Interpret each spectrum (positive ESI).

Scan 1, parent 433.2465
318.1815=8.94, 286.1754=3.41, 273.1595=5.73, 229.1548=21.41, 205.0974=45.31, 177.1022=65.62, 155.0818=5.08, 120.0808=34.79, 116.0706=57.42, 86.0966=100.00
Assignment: Likely formula C22H32N4O5 ([M+H]+, ion C22H33N4O5+). This ion alone may not settle the call. Confidence 0.83. Retention 2.7 min.
Peak assignments: 86.0966 = C5H12N+; 116.0706 = C5H10NO2+; 120.0808 = C8H10N+; 155.0818 = C7H11N2O2+; 177.1022 = C10H13N2O+; 205.0974 = C11H13N2O2+; 229.1548 = C11H21N2O3+; 273.1595 = C16H21N2O2+; 318.1815 = C17H24N3O3+

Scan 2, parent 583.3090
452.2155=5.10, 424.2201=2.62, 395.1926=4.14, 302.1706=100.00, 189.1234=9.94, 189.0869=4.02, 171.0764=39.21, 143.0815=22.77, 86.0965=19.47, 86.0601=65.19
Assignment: Tentative composition C26H43N6O9+. Confidence 0.80. Retention 2.7 min.
Peak assignments: 86.0601 = C4H8NO+; 86.0965 = C5H12N+; 143.0815 = C6H11N2O2+; 171.0764 = C7H11N2O3+; 189.0869 = C7H13N2O4+; 189.1234 = C8H17N2O3+; 302.1706 = C13H24N3O5+; 395.1926 = C18H27N4O6+

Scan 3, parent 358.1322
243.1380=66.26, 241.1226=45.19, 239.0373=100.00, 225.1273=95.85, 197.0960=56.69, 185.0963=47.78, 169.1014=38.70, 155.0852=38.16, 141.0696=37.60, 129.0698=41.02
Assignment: Reads as calcium adduct ion (CaC18H24NO4+). Confidence 0.52. Retention 2.8 min.

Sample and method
Source: Pseudomonas sp. 1606
Instrument: Q Exactive
Preparation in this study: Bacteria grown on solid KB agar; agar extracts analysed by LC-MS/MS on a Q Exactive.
Time: 48 h
Data set: Pseud Bac interaction
